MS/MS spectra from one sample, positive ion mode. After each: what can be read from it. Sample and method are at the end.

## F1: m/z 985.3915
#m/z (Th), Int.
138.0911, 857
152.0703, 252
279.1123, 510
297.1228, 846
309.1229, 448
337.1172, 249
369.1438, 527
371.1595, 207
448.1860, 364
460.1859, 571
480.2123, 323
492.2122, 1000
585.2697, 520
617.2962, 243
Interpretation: Unassigned. CE 27.5.

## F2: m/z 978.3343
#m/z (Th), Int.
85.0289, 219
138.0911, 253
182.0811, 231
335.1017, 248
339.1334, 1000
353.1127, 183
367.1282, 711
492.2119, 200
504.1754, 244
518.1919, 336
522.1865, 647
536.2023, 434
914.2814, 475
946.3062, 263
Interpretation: By mass alone: 85.0289 C4H5O2+. CE 27.5.

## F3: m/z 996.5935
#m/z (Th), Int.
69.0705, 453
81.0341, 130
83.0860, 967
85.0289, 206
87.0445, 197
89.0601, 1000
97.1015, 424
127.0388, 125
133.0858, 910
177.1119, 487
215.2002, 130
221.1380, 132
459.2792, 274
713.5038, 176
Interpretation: By mass alone: 97.1015 C7H13+, 89.0601 C4H9O2+, 87.0445 C4H7O2+, 85.0289 C4H5O2+, 83.0860 C6H11+, 81.0341 C5H5O+, 69.0705 C5H9+. CE 27.5.

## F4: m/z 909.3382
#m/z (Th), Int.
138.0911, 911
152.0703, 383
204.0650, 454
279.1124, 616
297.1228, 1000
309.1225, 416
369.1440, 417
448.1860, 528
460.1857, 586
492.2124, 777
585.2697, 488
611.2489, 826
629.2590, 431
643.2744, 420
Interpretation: Unassigned. CE 27.5.

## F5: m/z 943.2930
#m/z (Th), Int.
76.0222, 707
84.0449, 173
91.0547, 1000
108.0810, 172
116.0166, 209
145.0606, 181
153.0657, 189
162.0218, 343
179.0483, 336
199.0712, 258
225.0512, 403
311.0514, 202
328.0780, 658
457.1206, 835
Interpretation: By mass alone: 145.0606 C5H9N2O3+, 108.0810 C7H10N+, 91.0547 C7H7+, 84.0449 C4H6NO+. CE 27.5.

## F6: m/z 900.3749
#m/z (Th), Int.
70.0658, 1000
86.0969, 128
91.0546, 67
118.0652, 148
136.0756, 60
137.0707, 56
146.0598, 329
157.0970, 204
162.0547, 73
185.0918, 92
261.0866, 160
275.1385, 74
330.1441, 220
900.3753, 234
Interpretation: C45H54N7O13+; most likely C45H53N7O13 as [M+H]+. No structure assigned. Estimated probability 0.77. CE 27.5.
Peaks: 70.0658 = C4H8N+; 86.0969 = C5H12N+; 91.0546 = C7H7+; 118.0652 = C8H8N+; 136.0756 = C8H10NO+; 137.0707 = C7H9N2O+; 146.0598 = C9H8NO+; 157.0970 = C7H13N2O2+; 162.0547 = C9H8NO2+; 185.0918 = C8H13N2O3+; 261.0866 = C13H13N2O4+; 275.1385 = C15H19N2O3+; 900.3753 = C45H54N7O13+ (precursor)

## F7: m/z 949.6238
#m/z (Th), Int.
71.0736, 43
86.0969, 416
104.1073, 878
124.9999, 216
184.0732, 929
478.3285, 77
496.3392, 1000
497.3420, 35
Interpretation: By mass alone: 104.1073 C5H14NO+, 86.0969 C5H12N+. CE 27.5.

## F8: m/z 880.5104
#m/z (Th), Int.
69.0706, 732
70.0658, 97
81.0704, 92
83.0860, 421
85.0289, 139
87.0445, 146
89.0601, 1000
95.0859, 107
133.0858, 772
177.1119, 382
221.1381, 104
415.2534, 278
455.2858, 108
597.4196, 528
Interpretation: By mass alone: 95.0859 C7H11+, 89.0601 C4H9O2+, 87.0445 C4H7O2+, 85.0289 C4H5O2+, 83.0860 C6H11+, 81.0704 C6H9+, 70.0658 C4H8N+, 69.0706 C5H9+. CE 27.5.

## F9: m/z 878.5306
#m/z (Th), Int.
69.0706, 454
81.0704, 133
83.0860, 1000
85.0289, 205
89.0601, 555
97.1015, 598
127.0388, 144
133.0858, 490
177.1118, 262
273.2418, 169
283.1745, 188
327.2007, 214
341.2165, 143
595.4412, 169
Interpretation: By mass alone: 97.1015 C7H13+, 89.0601 C4H9O2+, 85.0289 C4H5O2+, 83.0860 C6H11+, 81.0704 C6H9+, 69.0706 C5H9+. CE 27.5.

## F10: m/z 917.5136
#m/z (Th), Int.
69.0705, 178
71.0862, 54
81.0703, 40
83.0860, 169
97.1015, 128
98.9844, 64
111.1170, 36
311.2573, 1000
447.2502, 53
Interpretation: By mass alone: 97.1015 C7H13+, 83.0860 C6H11+, 71.0862 C5H11+, 69.0705 C5H9+. CE 27.5.

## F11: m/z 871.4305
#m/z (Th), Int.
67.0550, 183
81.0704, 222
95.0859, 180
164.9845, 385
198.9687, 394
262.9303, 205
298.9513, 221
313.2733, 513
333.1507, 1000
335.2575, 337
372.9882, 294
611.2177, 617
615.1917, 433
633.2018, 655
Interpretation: By mass alone: 95.0859 C7H11+, 81.0704 C6H9+, 67.0550 C5H7+. CE 27.5.

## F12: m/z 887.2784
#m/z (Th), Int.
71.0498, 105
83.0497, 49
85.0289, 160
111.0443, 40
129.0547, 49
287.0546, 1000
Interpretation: [M+H]+ of C39H50O23; a weak lead is Astrasikokioside I, CC1OC(OCC2OC(Oc3c(-c4ccc(O)cc4)oc4cc(OC5OC(C)C(O)C(O)C5O)cc(O)c4c3=O)C(OC3OC(C)C(O)C(O)C3O)C(O)C2O)C(O)C(O)C1O or something close to it. Class: Flavonoids. Estimated probability 0.53. CE 27.5.
Chance of each structure for C39H50O23 [M+H]+: Astrasikokioside I, CC1OC(OCC2OC(Oc3c(-c4ccc(O)cc4)oc4cc(OC5OC(C)C(O)C(O)C5O)cc(O)c4c3=O)C(OC3OC(C)C(O)C(O)C3O)C(O)C2O)C(O)C(O)C1O, p=0.27; Kaempferol 3-isorhamninoside-7-rhamnoside, CC1OC(Oc2cc(O)c3c(=O)c(OC4OC(COC5OC(C)C(OC6OC(C)C(O)C(O)C6O)C(O)C5O)C(O)C(O)C4O)c(-c4ccc(O)cc4)oc3c2)C(O)C(O)C1O, p=0.07; CC1OC(Oc2cc(O)c3c(=O)c(OC4OC(COC5OC(C)C(O)C(O)C5OC5OC(C)C(O)C(O)C5O)C(O)C(O)C4O)c(-c4ccc(O)cc4)oc3c2)C(O)C(O)C1O, p=0.04; none of these, p=0.62
Peaks: 71.0498 = C4H7O+; 83.0497 = C5H7O+; 85.0289 = C4H5O2+; 111.0443 = C6H7O2+; 129.0547 = C6H9O3+; 287.0546 = C15H11O6+

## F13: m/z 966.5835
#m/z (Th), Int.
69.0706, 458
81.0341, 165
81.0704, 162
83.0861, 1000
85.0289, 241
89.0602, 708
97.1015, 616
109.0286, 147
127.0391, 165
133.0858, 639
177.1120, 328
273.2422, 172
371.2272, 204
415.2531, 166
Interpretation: By mass alone: 127.0391 C6H7O3+, 109.0286 C6H5O2+, 97.1015 C7H13+, 89.0602 C4H9O2+, 85.0289 C4H5O2+, 83.0861 C6H11+, 81.0704 C6H9+, 81.0341 C5H5O+, 69.0706 C5H9+. CE 27.5.

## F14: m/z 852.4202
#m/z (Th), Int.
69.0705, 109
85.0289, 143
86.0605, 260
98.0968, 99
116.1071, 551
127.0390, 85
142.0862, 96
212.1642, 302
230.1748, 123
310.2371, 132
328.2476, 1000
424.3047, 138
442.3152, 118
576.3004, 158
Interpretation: By mass alone: 98.0968 C6H12N+, 86.0605 C4H8NO+, 85.0289 C4H5O2+, 69.0705 C5H9+. CE 27.5.

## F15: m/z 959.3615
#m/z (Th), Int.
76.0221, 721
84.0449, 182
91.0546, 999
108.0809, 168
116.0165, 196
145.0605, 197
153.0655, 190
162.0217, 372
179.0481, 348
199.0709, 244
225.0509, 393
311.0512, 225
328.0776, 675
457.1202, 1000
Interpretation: By mass alone: 145.0605 C5H9N2O3+, 108.0809 C7H10N+, 91.0546 C7H7+, 84.0449 C4H6NO+. CE 27.5.

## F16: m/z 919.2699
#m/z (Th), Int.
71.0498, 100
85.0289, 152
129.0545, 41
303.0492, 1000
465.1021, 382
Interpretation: [M+H]+ of C39H50O25; a weak lead is CC1OC(OCC2OC(OC3C(Oc4c(-c5ccc(O)c(O)c5)oc5cc(OC6OC(C)C(O)C(O)C6O)cc(O)c5c4=O)OC(CO)C(O)C3O)C(O)C(O)C2O)C(O)C(O)C1O or something close to it. Estimated probability 0.53. CE 27.5.
Chance of each structure for C39H50O25 [M+H]+: CC1OC(OCC2OC(Oc3c(-c4ccc(O)c(O)c4)oc4cc(OC5OC(CO)C(O)C(O)C5O)cc(O)c4c3=O)C(OC3OC(C)C(O)C(O)C3O)C(O)C2O)C(O)C(O)C1O, p=0.24; Quercetin 3-(glucosyl-(1->4)-rhamnoside) 7-rutinoside, CC1OC(OCC2OC(Oc3cc(O)c4c(=O)c(OC5OC(C)C(OC6OC(CO)C(O)C(O)C6O)C(O)C5O)c(-c5ccc(O)c(O)c5)oc4c3)C(O)C(O)C2O)C(O)C(O)C1O, p=0.14; CC1OC(OCC2OC(OC3C(Oc4c(-c5ccc(O)c(O)c5)oc5cc(OC6OC(C)C(O)C(O)C6O)cc(O)c5c4=O)OC(CO)C(O)C3O)C(O)C(O)C2O)C(O)C(O)C1O, p=0.06; none of these, p=0.56
Peaks: 71.0498 = C4H7O+; 85.0289 = C4H5O2+; 129.0545 = C6H9O3+; 303.0492 = C15H11O7+; 465.1021 = C21H21O12+

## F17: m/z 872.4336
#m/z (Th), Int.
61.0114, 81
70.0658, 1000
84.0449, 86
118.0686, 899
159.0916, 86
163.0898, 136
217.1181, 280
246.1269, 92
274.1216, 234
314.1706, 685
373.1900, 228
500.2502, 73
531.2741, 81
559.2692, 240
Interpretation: By mass alone: 159.0916 C10H11N2+, 84.0449 C4H6NO+, 70.0658 C4H8N+. CE 27.5.

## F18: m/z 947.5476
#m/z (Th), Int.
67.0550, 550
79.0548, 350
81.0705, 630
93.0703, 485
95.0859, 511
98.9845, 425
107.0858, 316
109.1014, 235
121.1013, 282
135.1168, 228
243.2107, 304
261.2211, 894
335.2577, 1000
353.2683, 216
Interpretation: By mass alone: 135.1168 C10H15+, 121.1013 C9H13+, 109.1014 C8H13+, 107.0858 C8H11+, 95.0859 C7H11+, 93.0703 C7H9+, 81.0705 C6H9+, 79.0548 C6H7+, 67.0550 C5H7+. CE 27.5.

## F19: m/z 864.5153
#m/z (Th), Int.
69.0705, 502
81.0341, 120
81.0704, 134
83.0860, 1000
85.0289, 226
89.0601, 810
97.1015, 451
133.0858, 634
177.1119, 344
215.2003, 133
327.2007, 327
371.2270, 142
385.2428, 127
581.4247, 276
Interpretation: By mass alone: 97.1015 C7H13+, 89.0601 C4H9O2+, 85.0289 C4H5O2+, 83.0860 C6H11+, 81.0704 C6H9+, 81.0341 C5H5O+, 69.0705 C5H9+. CE 27.5.

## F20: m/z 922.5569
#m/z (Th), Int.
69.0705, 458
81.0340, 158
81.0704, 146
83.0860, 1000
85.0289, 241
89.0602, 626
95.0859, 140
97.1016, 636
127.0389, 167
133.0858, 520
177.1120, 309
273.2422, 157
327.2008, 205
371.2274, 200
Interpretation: By mass alone: 97.1016 C7H13+, 95.0859 C7H11+, 89.0602 C4H9O2+, 85.0289 C4H5O2+, 83.0860 C6H11+, 81.0704 C6H9+, 81.0340 C5H5O+, 69.0705 C5H9+. CE 27.5.

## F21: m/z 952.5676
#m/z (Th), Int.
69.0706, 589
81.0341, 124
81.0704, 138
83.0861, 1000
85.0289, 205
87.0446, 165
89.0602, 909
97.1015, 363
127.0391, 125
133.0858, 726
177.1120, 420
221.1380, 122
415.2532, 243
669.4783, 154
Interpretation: By mass alone: 97.1015 C7H13+, 89.0602 C4H9O2+, 87.0446 C4H7O2+, 85.0289 C4H5O2+, 83.0861 C6H11+, 81.0704 C6H9+, 81.0341 C5H5O+, 69.0706 C5H9+. CE 27.5.

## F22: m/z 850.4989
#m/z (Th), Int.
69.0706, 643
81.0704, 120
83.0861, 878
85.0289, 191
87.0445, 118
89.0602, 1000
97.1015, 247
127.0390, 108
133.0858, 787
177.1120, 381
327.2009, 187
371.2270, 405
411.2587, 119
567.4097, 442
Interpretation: By mass alone: 97.1015 C7H13+, 89.0602 C4H9O2+, 87.0445 C4H7O2+, 85.0289 C4H5O2+, 83.0861 C6H11+, 81.0704 C6H9+, 69.0706 C5H9+. CE 27.5.

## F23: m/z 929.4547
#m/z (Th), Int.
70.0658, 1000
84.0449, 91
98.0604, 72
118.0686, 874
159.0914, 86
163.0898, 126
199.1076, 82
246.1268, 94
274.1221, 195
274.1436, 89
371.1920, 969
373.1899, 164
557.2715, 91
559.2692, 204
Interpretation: By mass alone: 159.0914 C10H11N2+, 98.0604 C5H8NO+, 84.0449 C4H6NO+, 70.0658 C4H8N+. CE 27.5.

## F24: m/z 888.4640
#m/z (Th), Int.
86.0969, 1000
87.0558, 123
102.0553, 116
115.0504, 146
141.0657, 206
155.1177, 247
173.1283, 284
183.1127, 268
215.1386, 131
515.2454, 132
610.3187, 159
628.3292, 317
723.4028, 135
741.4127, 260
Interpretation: Tentative composition C50H62N7O8+. Estimated probability 0.53. CE 27.5.
Peaks: 86.0969 = C5H12N+; 87.0558 = C3H7N2O+; 102.0553 = C4H8NO2+; 115.0504 = C4H7N2O2+; 141.0657 = C6H9N2O2+; 155.1177 = C8H15N2O+; 173.1283 = C8H17N2O2+; 183.1127 = C9H15N2O2+; 215.1386 = C10H19N2O3+

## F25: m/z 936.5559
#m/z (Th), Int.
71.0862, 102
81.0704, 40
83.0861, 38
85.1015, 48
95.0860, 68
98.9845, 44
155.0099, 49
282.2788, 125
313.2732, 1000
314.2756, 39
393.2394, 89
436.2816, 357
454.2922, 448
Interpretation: By mass alone: 95.0860 C7H11+, 71.0862 C5H11+. CE 27.5.

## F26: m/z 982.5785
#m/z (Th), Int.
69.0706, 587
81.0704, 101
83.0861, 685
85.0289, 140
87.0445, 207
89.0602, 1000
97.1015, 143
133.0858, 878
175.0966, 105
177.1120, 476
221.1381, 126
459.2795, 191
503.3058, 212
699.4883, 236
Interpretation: By mass alone: 97.1015 C7H13+, 89.0602 C4H9O2+, 87.0445 C4H7O2+, 85.0289 C4H5O2+, 83.0861 C6H11+, 81.0704 C6H9+, 69.0706 C5H9+. CE 27.5.

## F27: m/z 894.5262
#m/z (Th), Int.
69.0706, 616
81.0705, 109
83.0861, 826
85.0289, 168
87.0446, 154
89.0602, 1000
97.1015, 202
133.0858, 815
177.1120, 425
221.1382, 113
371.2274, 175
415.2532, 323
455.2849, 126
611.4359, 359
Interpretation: By mass alone: 97.1015 C7H13+, 89.0602 C4H9O2+, 87.0446 C4H7O2+, 85.0289 C4H5O2+, 83.0861 C6H11+, 81.0705 C6H9+, 69.0706 C5H9+. CE 27.5.

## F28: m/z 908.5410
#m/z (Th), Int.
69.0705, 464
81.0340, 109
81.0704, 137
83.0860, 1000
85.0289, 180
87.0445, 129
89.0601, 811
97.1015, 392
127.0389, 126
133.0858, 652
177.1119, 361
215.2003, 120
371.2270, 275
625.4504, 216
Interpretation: By mass alone: 97.1015 C7H13+, 89.0601 C4H9O2+, 87.0445 C4H7O2+, 85.0289 C4H5O2+, 83.0860 C6H11+, 81.0704 C6H9+, 81.0340 C5H5O+, 69.0705 C5H9+. CE 27.5.

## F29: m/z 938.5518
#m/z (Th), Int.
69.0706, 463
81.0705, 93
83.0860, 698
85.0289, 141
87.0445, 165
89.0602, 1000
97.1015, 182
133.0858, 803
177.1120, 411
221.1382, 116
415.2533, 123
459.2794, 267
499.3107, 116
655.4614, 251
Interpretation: By mass alone: 97.1015 C7H13+, 89.0602 C4H9O2+, 87.0445 C4H7O2+, 85.0289 C4H5O2+, 83.0860 C6H11+, 81.0705 C6H9+, 69.0706 C5H9+. CE 27.5.

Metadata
Species named by the depositors: Carica papaya
Mass spectrometer: Q Exactive
Dataset: Reference metabolome of Carica papaya, several tissues, redundant spectra removed
